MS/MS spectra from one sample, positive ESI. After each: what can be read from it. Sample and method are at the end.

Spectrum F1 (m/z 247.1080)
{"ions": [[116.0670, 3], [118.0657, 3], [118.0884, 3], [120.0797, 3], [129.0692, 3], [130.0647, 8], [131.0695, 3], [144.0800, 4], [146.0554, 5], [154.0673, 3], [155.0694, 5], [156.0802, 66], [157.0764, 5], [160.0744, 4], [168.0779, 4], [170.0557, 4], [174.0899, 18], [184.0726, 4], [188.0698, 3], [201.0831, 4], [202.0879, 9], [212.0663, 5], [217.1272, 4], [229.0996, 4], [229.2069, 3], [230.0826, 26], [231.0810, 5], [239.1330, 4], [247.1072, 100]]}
Ion formula C13H15N2O3+; adduct and structure open. This scan alone may not settle the call. Observed at 127 s.

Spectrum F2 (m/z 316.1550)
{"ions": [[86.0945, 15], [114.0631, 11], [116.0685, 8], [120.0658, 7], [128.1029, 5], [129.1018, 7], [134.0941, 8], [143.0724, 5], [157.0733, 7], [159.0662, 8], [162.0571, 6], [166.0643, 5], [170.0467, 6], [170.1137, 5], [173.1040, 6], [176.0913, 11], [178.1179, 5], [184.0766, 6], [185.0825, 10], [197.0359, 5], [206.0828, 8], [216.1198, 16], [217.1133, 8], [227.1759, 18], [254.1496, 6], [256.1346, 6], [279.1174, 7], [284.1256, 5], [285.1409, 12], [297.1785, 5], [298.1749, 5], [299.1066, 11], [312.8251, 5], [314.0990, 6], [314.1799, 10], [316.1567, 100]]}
By mass alone: 129.1018 C6H13N2O+, 120.0658 C4H10NO3+. Observed at 127 s.

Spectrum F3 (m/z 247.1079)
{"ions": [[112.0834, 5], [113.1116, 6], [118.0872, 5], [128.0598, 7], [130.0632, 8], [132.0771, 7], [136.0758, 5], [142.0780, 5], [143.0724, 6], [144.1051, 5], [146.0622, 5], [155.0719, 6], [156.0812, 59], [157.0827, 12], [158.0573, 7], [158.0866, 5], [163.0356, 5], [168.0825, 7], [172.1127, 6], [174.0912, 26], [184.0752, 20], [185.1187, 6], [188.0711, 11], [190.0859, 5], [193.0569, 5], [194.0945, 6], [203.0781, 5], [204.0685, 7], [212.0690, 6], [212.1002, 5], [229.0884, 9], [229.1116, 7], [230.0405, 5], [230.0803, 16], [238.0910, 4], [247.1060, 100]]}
Losses from the precursor: NH3 to 230.0803. By mass alone: 136.0758 C8H10NO+. Observed at 128 s.

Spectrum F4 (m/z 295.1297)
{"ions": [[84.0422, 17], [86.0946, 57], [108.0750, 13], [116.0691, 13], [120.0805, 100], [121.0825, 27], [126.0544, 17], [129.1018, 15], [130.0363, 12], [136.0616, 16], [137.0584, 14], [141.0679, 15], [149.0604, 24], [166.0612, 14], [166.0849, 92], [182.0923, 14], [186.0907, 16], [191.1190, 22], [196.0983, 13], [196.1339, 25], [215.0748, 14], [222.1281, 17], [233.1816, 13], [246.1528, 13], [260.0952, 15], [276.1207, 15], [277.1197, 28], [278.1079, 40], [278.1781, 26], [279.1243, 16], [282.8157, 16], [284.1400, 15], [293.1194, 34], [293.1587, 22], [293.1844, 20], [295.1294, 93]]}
Peaks explained: 186.0907 C12H12NO+, 166.0849 C9H12NO2+, 137.0584 C8H9O2+, 129.1018 C6H13N2O+, 126.0544 C6H8NO2+, 120.0805 C8H10N+. Tentatively Glutamylphenylalanine, NC(CCC(=O)NC(Cc1ccccc1)C(=O)O)C(=O)O (C14H18N2O5, [M+H]+). Observed at 129 s.

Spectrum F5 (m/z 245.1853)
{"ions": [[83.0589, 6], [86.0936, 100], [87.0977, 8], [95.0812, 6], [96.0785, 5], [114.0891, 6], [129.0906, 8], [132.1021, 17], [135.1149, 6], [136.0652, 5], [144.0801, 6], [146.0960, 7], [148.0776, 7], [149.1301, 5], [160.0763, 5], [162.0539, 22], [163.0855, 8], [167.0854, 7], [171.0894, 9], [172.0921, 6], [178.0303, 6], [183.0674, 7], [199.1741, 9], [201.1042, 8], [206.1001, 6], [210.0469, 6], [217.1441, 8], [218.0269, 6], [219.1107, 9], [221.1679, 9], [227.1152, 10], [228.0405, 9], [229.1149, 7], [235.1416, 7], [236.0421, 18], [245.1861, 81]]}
Main product ions: 146.0960 C10H12N+, 132.1021 C6H14NO2+, 129.0906 C7H13O2+. Likely formula C12H24N2O3 ([M+H]+, ion C12H25N2O3+). Observed at 134 s.

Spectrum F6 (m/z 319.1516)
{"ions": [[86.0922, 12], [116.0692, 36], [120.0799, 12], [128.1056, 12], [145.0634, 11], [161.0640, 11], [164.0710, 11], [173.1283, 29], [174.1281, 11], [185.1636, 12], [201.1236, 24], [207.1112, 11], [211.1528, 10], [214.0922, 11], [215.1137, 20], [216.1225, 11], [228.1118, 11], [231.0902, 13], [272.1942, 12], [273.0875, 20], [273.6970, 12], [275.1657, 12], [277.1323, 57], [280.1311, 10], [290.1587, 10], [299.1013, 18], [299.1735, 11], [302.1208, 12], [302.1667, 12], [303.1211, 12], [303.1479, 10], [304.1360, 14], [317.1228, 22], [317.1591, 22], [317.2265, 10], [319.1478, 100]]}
By mass alone: 174.1281 C12H16N+, 120.0799 C8H10N+. Often a marker: 120.0799 (phenylalanine immonium); isomers are possible. Observed at 135 s.

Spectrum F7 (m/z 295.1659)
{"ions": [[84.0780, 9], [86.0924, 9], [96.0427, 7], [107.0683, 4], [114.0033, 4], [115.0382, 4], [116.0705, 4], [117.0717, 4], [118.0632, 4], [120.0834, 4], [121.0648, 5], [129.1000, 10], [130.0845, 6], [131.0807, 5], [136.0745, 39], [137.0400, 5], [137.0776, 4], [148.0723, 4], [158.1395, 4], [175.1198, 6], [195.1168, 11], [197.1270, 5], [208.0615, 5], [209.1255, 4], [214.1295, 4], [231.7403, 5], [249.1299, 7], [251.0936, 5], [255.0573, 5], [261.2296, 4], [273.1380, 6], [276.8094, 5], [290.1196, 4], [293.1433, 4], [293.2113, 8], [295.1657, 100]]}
Assigned ions: 197.1270 C10H17N2O2+, 136.0745 C8H10NO+, 131.0807 C5H11N2O2+, 121.0648 C8H9O+, 116.0705 C5H10NO2+, 115.0382 C5H7O3+. Likely formula C15H22N2O4 ([M+H]+, ion C15H23N2O4+). Observed at 136 s.

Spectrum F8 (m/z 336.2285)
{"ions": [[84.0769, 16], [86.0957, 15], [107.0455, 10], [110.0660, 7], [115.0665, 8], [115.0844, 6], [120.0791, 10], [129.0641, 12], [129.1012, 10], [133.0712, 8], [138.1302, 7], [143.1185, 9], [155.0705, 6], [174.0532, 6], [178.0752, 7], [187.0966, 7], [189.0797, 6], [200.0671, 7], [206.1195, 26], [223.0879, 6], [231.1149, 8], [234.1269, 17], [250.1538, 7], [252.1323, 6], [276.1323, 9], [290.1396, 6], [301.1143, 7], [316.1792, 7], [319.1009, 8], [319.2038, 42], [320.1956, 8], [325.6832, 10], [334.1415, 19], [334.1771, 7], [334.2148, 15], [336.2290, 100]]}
By mass alone: 155.0705 C8H11O3+, 86.0957 C5H12N+. Often a marker: 86.0957 (leucine or isoleucine immonium); isomers are possible. Observed at 137 s.

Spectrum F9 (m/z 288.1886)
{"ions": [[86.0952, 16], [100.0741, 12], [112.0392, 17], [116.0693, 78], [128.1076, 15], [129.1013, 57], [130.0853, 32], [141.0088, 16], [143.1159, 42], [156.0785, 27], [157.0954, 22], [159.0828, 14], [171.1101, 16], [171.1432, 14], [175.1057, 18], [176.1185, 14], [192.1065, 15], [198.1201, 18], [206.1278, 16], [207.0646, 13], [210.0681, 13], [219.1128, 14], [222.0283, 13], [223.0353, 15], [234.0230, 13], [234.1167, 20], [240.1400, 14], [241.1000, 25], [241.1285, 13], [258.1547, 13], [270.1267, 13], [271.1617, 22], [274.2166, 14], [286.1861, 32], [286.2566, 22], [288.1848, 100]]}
Losses from the precursor: NH3 to 271.1617. Observed at 137 s.

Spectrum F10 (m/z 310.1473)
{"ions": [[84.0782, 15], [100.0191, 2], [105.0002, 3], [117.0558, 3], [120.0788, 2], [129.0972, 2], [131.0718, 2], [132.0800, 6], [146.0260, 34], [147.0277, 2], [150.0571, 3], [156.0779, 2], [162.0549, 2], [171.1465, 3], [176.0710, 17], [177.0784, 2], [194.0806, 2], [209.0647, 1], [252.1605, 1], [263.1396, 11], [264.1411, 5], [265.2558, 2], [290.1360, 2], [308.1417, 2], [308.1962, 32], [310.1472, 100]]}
Losses from the precursor: CH2O2 to 264.1411. Best ion formula, uncertain: C16H24NO3S+. This scan alone may not settle the call. Observed at 137 s.

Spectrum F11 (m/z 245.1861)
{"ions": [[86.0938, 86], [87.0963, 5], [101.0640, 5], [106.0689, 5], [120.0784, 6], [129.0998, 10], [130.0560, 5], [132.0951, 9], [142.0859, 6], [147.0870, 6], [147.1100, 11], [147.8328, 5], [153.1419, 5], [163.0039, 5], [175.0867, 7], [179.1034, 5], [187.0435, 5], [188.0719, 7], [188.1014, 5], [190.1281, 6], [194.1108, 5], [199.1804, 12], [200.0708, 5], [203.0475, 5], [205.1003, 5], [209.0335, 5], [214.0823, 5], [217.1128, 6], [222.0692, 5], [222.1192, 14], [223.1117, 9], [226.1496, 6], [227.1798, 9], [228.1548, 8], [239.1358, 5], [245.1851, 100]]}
Losses from the precursor: CH2O2 to 199.1804. Fragments: 199.1804 C11H23N2O+, 142.0859 C7H12NO2+. Ion formula C12H25N2O3+; adduct and structure open. Observed at 139 s.

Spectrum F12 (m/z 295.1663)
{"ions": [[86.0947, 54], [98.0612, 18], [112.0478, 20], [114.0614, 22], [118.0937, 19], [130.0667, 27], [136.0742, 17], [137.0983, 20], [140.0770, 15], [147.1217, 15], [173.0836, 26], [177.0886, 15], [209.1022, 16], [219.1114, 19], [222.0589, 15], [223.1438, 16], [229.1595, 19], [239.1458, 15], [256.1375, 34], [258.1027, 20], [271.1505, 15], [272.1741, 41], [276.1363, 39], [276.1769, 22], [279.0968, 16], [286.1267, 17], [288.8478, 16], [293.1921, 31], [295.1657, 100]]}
Best ion formula, uncertain: C15H23N2O4+. This scan alone may not settle the call. Observed at 140 s.

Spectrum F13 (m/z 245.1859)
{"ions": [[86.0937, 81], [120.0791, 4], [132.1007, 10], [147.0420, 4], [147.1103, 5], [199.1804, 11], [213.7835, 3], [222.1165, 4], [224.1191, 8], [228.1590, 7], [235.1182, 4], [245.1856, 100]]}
Losses from the precursor: CH2O2 to 199.1804. Likely formula C12H24N2O3 ([M+H]+, ion C12H25N2O3+). Observed at 140 s.

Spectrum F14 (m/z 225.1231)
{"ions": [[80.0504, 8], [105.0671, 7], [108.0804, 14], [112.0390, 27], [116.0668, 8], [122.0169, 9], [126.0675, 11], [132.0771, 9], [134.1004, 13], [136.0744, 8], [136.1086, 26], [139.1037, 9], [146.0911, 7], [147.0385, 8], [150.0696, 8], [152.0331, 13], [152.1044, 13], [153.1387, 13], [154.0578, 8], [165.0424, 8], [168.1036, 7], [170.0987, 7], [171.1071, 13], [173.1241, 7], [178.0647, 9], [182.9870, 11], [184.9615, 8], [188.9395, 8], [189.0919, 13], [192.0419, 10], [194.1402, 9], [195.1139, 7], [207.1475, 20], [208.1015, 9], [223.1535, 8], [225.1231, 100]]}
Fragment formulas: 152.0331 C7H6NO3+, 112.0390 C5H6NO2+, 108.0804 C7H10N+. Best ion formula, uncertain: C11H17N2O3+. Observed at 142 s.

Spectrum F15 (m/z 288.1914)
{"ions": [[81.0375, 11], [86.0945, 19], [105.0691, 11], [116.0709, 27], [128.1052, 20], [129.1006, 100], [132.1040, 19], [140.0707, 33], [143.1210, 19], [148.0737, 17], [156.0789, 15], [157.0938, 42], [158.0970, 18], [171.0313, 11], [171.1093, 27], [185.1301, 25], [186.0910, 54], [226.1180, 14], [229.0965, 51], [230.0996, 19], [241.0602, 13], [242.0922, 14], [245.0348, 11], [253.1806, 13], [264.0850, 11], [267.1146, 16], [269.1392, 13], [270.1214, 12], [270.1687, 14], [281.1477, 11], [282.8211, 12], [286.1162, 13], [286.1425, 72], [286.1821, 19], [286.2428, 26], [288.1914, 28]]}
Best ion formula, uncertain: C13H26N3O4+. This scan alone may not settle the call. Some main peaks are unassigned, so the spectrum may be mixed. Observed at 143 s.

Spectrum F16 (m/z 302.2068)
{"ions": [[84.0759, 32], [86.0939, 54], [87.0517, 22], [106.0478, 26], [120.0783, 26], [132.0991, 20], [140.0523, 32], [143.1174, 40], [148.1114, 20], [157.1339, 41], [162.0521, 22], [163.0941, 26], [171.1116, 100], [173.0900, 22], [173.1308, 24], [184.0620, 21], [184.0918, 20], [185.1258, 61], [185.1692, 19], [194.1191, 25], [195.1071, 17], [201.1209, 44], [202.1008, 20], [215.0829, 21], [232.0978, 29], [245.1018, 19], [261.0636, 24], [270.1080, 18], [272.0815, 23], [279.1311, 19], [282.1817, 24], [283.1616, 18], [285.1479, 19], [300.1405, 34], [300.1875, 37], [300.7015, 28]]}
Ion formula C14H28N3O4+; adduct and structure open. This scan alone may not settle the call. Observed at 145 s.

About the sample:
Sample origin: Mus musculus
Acquired on: maXis
Preparation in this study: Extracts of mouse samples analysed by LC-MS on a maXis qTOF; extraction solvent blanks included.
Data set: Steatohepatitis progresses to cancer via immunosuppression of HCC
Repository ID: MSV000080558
